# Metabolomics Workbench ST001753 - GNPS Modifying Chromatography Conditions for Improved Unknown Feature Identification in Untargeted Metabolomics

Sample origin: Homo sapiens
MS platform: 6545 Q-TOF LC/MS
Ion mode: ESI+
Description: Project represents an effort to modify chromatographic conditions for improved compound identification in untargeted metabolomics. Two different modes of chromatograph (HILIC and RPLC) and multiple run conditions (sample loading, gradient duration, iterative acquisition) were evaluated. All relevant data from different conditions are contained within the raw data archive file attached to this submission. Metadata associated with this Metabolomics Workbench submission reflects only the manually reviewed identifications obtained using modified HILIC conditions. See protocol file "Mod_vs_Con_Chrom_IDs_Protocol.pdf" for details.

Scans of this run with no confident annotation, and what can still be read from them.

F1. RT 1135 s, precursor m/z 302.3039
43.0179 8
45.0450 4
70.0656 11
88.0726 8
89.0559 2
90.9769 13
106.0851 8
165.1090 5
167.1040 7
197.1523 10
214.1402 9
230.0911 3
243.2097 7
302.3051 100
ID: Best ion formula, uncertain: C18H40NO2+. This scan alone may not settle the call.

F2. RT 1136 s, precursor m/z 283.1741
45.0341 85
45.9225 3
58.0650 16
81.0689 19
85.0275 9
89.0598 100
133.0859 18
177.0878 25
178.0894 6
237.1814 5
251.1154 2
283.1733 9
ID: Tentatively Hexaethylene glycol, OCCOCCOCCOCCOCCOCCO (C12H26O7, [M+H]+). Likely class: Organooxygen compounds. (p = 0.68).
Assigned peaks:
45.0341: C2H5O+
81.0689: C6H9+
85.0275: C4H5O2+
89.0598: C4H9O2+
133.0859: C6H13O3+
283.1733: C12H27O7+ (precursor)
Candidates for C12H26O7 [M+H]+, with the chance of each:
Hexaethylene glycol, OCCOCCOCCOCCOCCOCCO, p=0.68
not listed, p=0.32

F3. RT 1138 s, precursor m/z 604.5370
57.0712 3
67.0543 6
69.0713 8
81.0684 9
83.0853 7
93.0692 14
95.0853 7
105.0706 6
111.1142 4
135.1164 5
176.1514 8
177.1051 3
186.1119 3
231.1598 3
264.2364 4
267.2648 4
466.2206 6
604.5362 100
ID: Low-mass fragments fit 135.1164 C10H15+, 105.0706 C8H9+, 95.0853 C7H11+, 93.0692 C7H9+, 83.0853 C6H11+, 67.0543 C5H7+.

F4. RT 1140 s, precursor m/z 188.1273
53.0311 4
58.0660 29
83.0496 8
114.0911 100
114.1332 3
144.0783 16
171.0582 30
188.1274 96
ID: C9H18NO3+; most likely C9H17NO3 as [M+H]+. No structure assigned. (p = 0.89).
Assigned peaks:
58.0660: C3H8N+
83.0496: C5H7O+
114.0911: C6H12NO+ loss of C3H6O2
188.1274: C9H18NO3+ (precursor)
Candidates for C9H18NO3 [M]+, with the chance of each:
(4,4-dimethylmorpholin-4-ium-2-yl) propanoate, CCC(=O)OC1C[N+](C)(C)CCO1, p=0.14
not listed, p=0.86

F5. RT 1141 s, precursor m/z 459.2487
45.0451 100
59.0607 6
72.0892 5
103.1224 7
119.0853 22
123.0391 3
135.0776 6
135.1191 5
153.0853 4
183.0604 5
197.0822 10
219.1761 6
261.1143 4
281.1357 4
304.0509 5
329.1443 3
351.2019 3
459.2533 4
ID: Low-mass fragments fit 119.0853 C9H11+, 103.1224 C5H15N2+, 59.0607 C2H7N2+.

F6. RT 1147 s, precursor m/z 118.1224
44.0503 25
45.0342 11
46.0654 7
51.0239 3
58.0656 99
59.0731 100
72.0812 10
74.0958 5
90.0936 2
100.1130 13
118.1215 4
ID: [M+H]+ of C6H15NO, probably N,N-Diethylethanolamine, CCN(CC)CCO. Likely class: Organonitrogen compounds. (p = 0.80).
Assigned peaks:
44.0503: C2H6N+ loss of C4H10O
45.0342: C2H5O+ loss of C4H11N
46.0654: C2H8N+ loss of C4H8O
58.0656: C3H8N+ loss of C3H8O
72.0812: C4H10N+ loss of C2H6O
74.0958: C4H12N+ loss of C2H4O
118.1215: C6H16NO+ (precursor)
Candidates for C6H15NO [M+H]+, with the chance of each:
N,N-Diethylethanolamine, CCN(CC)CCO, p=0.80
not listed, p=0.20

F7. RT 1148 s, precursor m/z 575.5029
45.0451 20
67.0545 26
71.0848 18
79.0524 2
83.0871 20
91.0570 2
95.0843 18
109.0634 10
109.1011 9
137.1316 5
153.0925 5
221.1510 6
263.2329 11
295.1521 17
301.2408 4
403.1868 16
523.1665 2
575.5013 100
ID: Best ion formula, uncertain: C37H67O4+.

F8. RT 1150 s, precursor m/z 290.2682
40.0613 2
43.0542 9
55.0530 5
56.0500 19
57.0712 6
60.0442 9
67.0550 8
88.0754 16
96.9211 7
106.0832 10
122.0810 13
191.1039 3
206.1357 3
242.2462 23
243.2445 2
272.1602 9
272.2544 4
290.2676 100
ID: Composition C16H36NO3+; not identified further. (p = 0.94).
Assigned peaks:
43.0542: C3H7+
56.0500: C3H6N+
60.0442: C2H6NO+
67.0550: C5H7+
88.0754: C4H10NO+
122.0810: C4H12NO3+
242.2462: C15H32NO+ loss of CH4O2
290.2676: C16H36NO3+ (precursor)
Candidates, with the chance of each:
16-hydroxypalmitic acid, O=C(O)CCCCCCCCCCCCCCCO as [M+NH4]+, p=0.30
hydroxyhexadecanoate, CCCCCCCCCCCCCCC(O)C(=O)O as [M+NH4]+, p=0.08
2-[bis(2-hydroxyethyl)amino]dodecan-1-ol, CCCCCCCCCCC(CO)N(CCO)CCO as [M+H]+, p=0.05
not listed, p=0.57

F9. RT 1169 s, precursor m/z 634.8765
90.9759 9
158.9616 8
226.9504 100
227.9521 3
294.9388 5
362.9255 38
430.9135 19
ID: Reads as inorganic or metal-containing ion. (p = 0.80)

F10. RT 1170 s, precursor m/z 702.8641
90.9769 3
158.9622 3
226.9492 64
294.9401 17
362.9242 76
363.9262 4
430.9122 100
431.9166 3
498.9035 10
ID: Likely salt cluster ion: C10H6O16F6Na9+. (p = 0.91)

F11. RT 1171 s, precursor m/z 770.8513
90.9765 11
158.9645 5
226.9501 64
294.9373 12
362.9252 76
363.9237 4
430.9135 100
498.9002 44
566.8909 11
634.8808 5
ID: Likely salt cluster ion: C11H7O18F6Na10+. (p = 0.90)

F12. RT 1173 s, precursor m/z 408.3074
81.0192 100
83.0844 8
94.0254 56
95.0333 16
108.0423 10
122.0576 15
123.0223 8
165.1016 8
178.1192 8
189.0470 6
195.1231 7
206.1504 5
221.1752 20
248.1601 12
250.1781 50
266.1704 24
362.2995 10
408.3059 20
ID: Ranked ion formulas (unconfirmed): C22H43NNaO4+ (score 0.08, explains 73%).

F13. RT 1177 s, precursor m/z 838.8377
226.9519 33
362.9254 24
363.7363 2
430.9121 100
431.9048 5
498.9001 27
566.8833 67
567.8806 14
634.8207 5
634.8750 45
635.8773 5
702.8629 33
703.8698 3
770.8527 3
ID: Likely salt cluster ion: C12H8O20F6Na11+. (p = 0.92)

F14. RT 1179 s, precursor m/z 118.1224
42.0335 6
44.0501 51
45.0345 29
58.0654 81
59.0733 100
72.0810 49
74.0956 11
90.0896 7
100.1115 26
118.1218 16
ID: [M+H]+ of C6H15NO, probably N,N-Diethylethanolamine, CCN(CC)CCO. Likely class: Organonitrogen compounds. (p = 0.80).
Assigned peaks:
42.0335: C2H4N+ loss of C4H12O
44.0501: C2H6N+ loss of C4H10O
58.0654: C3H8N+ loss of C3H8O
72.0810: C4H10N+ loss of C2H6O
74.0956: C4H12N+ loss of C2H4O
100.1115: C6H14N+ loss of H2O
118.1218: C6H16NO+ (precursor)
Candidates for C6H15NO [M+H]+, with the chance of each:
N,N-Diethylethanolamine, CCN(CC)CCO, p=0.80
not listed, p=0.20

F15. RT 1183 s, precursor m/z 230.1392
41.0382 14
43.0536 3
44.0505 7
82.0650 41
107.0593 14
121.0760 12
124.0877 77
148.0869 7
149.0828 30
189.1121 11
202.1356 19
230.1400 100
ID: Composition C12H16N5+; not identified further. (p = 0.94).
Assigned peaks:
41.0382: C3H5+
43.0536: C3H7+
82.0650: C5H8N+
107.0593: C6H7N2+
121.0760: C7H9N2+
148.0869: C8H10N3+ loss of C4H6N2
149.0828: C7H9N4+ loss of C5H7N
189.1121: C10H13N4+ loss of C2H3N
230.1400: C12H16N5+ (precursor)

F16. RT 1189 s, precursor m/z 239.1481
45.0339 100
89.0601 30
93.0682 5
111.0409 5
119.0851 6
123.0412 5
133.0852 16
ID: Likely pentaethylene glycol, OCCOCCOCCOCCOCCO or a close isomer (C10H22O6, [M+H]+). Likely class: Organooxygen compounds. (p = 0.79).
Assigned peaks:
45.0339: C2H5O+
89.0601: C4H9O2+
119.0851: C9H11+
133.0852: C6H13O3+
Candidates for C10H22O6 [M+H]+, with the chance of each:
pentaethylene glycol, OCCOCCOCCOCCOCCO, p=0.38
not listed, p=0.62

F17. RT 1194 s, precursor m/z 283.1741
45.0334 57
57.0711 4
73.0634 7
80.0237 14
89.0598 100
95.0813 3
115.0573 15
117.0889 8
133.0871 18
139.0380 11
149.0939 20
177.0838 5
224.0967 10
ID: [M+H]+ of C12H26O7, probably Hexaethylene glycol, OCCOCCOCCOCCOCCOCCO. Likely class: Organooxygen compounds. This scan alone may not settle the call. (p = 0.71).
Assigned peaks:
45.0334: C2H5O+
89.0598: C4H9O2+ from *CCOCCO
139.0380: C7H7O3+
Candidates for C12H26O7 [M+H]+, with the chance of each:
Hexaethylene glycol, OCCOCCOCCOCCOCCOCCO, p=0.71
not listed, p=0.29

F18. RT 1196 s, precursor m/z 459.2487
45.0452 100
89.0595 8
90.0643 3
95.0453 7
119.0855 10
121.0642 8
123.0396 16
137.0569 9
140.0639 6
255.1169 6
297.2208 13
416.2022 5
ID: Low-mass fragments fit 119.0855 C9H11+, 89.0595 C4H9O2+.

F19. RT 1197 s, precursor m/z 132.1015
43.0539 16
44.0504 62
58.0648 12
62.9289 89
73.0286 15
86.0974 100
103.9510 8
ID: Composition C6H14NO2+; not identified further. This scan alone may not settle the call.

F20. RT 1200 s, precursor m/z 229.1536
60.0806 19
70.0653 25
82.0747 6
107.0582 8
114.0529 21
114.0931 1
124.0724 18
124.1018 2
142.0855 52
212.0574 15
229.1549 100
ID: Tentatively Tmap, CC(C(=O)N1CCCC1C(=O)[O-])[N+](C)(C)C (C11H21N2O3, [M]+). Likely class: Carboxylic acids and derivatives. (p = 0.67).
Assigned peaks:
60.0806: C3H10N+
70.0653: C4H8N+
142.0855: C7H12NO2+ loss of C4H9NO
229.1549: C11H21N2O3+ (precursor)
Candidates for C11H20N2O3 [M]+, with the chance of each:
Tmap, CC(C(=O)N1CCCC1C(=O)[O-])[N+](C)(C)C, p=0.67
not listed, p=0.33

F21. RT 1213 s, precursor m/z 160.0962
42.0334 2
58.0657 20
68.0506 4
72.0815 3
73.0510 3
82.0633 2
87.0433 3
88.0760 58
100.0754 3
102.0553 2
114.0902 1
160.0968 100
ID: [M+H]+ of C7H13NO3, probably Betonicine, C[N+]1(C)CC(O)CC1C(=O)[O-]. (p = 0.84).
Assigned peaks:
58.0657: C3H8N+ dimethyliminium
72.0815: C4H10N+ loss of C3H4O3
87.0433: C4H7O2+ loss of C3H7NO
88.0760: C4H10NO+ loss of C3H4O2
100.0754: C5H10NO+ loss of C2H4O2
160.0968: C7H14NO3+ (precursor)
Candidates, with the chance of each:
Betonicine, C[N+]1(C)CC(O)CC1C(=O)[O-] as [M+H]+, p=0.84
4-methyl-1,4-oxazepane-6-carboxylic acid, CN1CCOCC(C(=O)O)C1 as [M+H]+, p=0.05
4-hydroxy-1,1-dimethyl-3-pyrrolidin-1-iumcarboxylic acid, C[N+]1(C)CC(O)C(C(=O)O)C1 as [M]+, p=0.04
not listed, p=0.07

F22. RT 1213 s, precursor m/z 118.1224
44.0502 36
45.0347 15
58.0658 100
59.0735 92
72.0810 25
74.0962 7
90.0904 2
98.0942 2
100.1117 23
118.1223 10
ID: [M+H]+ of C6H15NO, probably N,N-Diethylethanolamine, CCN(CC)CCO. Likely class: Organonitrogen compounds. (p = 0.80).
Assigned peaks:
44.0502: C2H6N+ loss of C4H10O
58.0658: C3H8N+ loss of C3H8O
72.0810: C4H10N+ loss of C2H6O
74.0962: C4H12N+ loss of C2H4O
100.1117: C6H14N+ loss of H2O
118.1223: C6H16NO+ (precursor)
Candidates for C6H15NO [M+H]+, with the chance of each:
N,N-Diethylethanolamine, CCN(CC)CCO, p=0.80
not listed, p=0.20

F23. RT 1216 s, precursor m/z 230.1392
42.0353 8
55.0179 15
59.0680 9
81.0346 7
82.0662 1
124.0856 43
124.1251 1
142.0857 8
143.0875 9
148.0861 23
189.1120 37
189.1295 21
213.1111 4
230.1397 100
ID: Composition C12H16N5+; not identified further. This scan alone may not settle the call.

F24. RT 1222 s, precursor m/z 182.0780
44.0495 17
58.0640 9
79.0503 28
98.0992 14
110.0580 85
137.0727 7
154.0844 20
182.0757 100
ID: Precursor loses CO to 154.0844. Low-mass fragments fit 44.0495 C2H6N+.

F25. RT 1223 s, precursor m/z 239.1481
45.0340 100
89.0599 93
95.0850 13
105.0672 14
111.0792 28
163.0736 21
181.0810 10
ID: [M+H]+ of C10H22O6, probably pentaethylene glycol, OCCOCCOCCOCCOCCO. Likely class: Organooxygen compounds. (p = 0.73).
Assigned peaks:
45.0340: C2H5O+
89.0599: C4H9O2+ from *CCOCCO
95.0850: C7H11+
Candidates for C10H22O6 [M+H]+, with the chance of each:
pentaethylene glycol, OCCOCCOCCOCCOCCO, p=0.73
not listed, p=0.27
